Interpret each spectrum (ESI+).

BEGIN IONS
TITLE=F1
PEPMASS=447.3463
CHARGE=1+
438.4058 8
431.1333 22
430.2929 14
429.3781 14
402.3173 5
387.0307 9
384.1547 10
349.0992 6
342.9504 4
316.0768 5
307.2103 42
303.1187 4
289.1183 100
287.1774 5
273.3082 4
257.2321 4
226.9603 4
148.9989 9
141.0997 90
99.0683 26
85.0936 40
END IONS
Best ion formula, uncertain: C28H47O4+. This scan alone may not settle the call. Some main peaks are unassigned, so the spectrum may be mixed. tR 0.2 min.

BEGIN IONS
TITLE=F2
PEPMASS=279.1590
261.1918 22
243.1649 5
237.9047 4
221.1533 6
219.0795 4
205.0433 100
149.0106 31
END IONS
Composition C16H23O4+; not identified further. This scan alone may not settle the call. Some main peaks are unassigned, so the spectrum may be mixed. tR 0.3 min.

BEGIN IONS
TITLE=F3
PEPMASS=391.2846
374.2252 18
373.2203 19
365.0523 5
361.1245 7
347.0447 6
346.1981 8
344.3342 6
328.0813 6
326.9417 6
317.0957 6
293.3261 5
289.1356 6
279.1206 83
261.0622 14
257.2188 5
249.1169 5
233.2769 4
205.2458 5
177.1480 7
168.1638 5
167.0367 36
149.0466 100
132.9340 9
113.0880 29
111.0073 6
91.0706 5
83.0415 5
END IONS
Best ion formula, uncertain: C24H39O4+. This scan alone may not settle the call. Some main peaks are unassigned, so the spectrum may be mixed. tR 0.3 min.

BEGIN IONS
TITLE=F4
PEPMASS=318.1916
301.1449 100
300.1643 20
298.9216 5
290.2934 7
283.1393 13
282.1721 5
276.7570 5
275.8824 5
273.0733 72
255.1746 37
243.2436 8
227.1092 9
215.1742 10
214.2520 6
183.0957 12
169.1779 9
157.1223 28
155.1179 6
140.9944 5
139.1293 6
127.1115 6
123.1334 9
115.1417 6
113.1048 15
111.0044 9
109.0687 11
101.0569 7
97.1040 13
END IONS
By mass alone: 157.1223 C9H17O2+, 155.1179 C8H15N2O+. No confident formula. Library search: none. tR 0.4 min.

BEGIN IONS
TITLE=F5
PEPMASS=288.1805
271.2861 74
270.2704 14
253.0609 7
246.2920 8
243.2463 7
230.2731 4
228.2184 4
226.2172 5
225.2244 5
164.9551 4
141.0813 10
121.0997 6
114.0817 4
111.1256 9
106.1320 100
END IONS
Best ion formula, uncertain: C14H26NO5+. This scan alone may not settle the call. Some main peaks are unassigned, so the spectrum may be mixed. tR 1.1 min.

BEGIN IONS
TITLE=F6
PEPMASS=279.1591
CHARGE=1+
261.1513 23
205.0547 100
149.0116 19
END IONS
Best ion formula, uncertain: C16H23O4+. This scan alone may not settle the call. Some main peaks are unassigned, so the spectrum may be mixed. tR 1.2 min.

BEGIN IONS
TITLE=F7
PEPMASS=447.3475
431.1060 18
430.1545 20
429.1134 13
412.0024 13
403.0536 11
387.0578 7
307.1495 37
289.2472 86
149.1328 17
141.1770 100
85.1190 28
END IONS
Best ion formula, uncertain: C28H47O4+. This scan alone may not settle the call. Some main peaks are unassigned, so the spectrum may be mixed. tR 1.3 min.

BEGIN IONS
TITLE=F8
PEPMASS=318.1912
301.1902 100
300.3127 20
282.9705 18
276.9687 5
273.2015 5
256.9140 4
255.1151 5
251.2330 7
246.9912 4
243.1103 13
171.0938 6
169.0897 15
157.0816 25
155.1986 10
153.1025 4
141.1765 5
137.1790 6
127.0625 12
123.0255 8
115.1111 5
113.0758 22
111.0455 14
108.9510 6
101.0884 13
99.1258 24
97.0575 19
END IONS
Best ion formula, uncertain: C15H28NO6+. This scan alone may not settle the call. tR 1.4 min.

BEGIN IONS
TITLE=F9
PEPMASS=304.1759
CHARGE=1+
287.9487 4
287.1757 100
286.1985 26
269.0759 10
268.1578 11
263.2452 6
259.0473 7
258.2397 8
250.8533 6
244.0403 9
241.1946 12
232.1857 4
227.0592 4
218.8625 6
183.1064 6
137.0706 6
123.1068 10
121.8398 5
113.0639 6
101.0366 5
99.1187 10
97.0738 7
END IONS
Best ion formula, uncertain: C14H26NO6+. This spectrum alone may not be enough to confirm it. Some main peaks are unassigned, so the spectrum may be mixed. tR 1.7 min.

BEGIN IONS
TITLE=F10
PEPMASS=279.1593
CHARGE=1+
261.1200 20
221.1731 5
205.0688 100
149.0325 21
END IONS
Composition C16H23O4+; not identified further. This scan alone may not settle the call. Some main peaks are unassigned, so the spectrum may be mixed. tR 2.3 min.

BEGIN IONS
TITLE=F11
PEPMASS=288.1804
271.1541 100 C14H23O5+ (loss of NH3)
270.1206 30
252.9901 17
243.1968 15
227.2565 7
123.1346 5
106.0795 19
END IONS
Best ion formula, uncertain: C14H26NO5+. (p = 0.79). tR 2.7 min.

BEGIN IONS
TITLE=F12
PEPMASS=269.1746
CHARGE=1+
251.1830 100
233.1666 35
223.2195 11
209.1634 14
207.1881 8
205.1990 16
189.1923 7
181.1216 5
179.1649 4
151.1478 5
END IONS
Composition C15H25O4+; not identified further. This scan alone may not settle the call. Some main peaks are unassigned, so the spectrum may be mixed. tR 2.7 min.

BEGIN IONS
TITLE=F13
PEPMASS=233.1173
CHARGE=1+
233.1177 45 C14H17O3+ (precursor)
205.1227 100 C13H17O2+ (loss of CO)
149.0599 81 C9H9O2+ (loss of C5H8O)
END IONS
Tentatively 5-(4-ethoxyphenyl)-3-methyl-5-oxopentanoic acid, CCOc1ccc(C(=O)CC(C)CC(=O)O)cc1 or a related isomer (C14H18O4, [M+H-H2O]+). (p = 0.52). tR 2.8 min.
Structure candidates for C14H18O4 [M+H-H2O]+, most likely first: 5-(4-ethoxyphenyl)-3-methyl-5-oxopentanoic acid, CCOc1ccc(C(=O)CC(C)CC(=O)O)cc1 (30%); not listed (70%)

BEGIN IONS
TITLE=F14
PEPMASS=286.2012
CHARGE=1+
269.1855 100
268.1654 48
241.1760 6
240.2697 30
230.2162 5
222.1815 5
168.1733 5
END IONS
Best ion formula, uncertain: C15H28NO4+. This scan alone may not settle the call. Some main peaks are unassigned, so the spectrum may be mixed. tR 2.8 min.

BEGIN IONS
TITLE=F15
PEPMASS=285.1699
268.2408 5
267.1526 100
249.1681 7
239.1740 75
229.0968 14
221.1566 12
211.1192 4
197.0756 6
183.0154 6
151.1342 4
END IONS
Composition C15H25O5+; not identified further. This scan alone may not settle the call. Some main peaks are unassigned, so the spectrum may be mixed. tR 2.8 min.

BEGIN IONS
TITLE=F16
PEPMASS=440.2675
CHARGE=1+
210.1845 5 C13H24NO+
198.9912 27 C4H7O7S+
180.9804 100 C4H5O6S+
101.0229 7 C4H5O3+
99.0075 17 C4H3O3+
END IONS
Likely Docusate, CCCCC(CC)COC(=O)CC(C(=O)OCC(CC)CCCC)S(=O)(=O)O or a close isomer (C20H38O7S, [M+NH4]+). Class: Fatty Acyls. (p = 0.83). tR 2.8 min.
Structure candidates for C20H38O7S [M+NH4]+, most likely first: Docusate, CCCCC(CC)COC(=O)CC(C(=O)OCC(CC)CCCC)S(=O)(=O)O (41%); 1,4-dioctoxy-1,4-dioxobutane-2-sulfonic acid, CCCCCCCCOC(=O)CC(C(=O)OCCCCCCCC)S(=O)(=O)O (8%); CCCC(C)C(CC)OC(=O)CC(C(=O)OC(CC)C(C)CCC)S(=O)(=O)O (6%); 1,4-di(octan-2-yloxy)-1,4-dioxobutane-2-sulfonic acid, CCCCCCC(C)OC(=O)CC(C(=O)OC(C)CCCCCC)S(=O)(=O)O (5%); 1,4-di(octan-3-yloxy)-1,4-dioxobutane-2-sulfonic acid, CCCCCC(CC)OC(=O)CC(C(=O)OC(CC)CCCCC)S(=O)(=O)O (4%); not listed (36%)

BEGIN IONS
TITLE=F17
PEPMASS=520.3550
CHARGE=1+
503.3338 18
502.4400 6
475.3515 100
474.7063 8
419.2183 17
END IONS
Best ion formula, uncertain: C30H51NO4P+. This scan alone may not settle the call. Some main peaks are unassigned, so the spectrum may be mixed. tR 2.9 min.

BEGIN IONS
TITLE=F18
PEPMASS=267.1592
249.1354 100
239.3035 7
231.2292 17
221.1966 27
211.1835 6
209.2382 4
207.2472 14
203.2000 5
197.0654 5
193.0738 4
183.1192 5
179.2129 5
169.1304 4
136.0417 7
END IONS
Composition C15H23O4+; not identified further. This scan alone may not settle the call. Some main peaks are unassigned, so the spectrum may be mixed. tR 2.9 min.

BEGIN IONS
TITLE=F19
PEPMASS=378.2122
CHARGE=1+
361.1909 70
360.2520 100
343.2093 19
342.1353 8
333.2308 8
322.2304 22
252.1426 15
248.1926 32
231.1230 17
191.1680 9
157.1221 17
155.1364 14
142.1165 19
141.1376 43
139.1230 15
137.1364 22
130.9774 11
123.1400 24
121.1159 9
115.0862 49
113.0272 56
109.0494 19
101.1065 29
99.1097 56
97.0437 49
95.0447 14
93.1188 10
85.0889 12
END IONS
By mass alone: 139.1230 C8H15N2+, 115.0862 C5H11N2O+, 109.0494 C3H9O4+. No confident formula. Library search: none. tR 2.9 min.

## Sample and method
Sample origin: Homo sapiens
MS platform: LTQ Orbitrap Velos
Preparation in this study: MPLEx chloroform/methanol extraction, lipid (organic) phase analysed by LC-MS/MS on LTQ Orbitrap Velos, HSS T3 column, positive mode.
Material: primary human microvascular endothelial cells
Treatment: mock infection
Time: 0 h
Extract: MPLEx chloroform phase (lipids)
Method: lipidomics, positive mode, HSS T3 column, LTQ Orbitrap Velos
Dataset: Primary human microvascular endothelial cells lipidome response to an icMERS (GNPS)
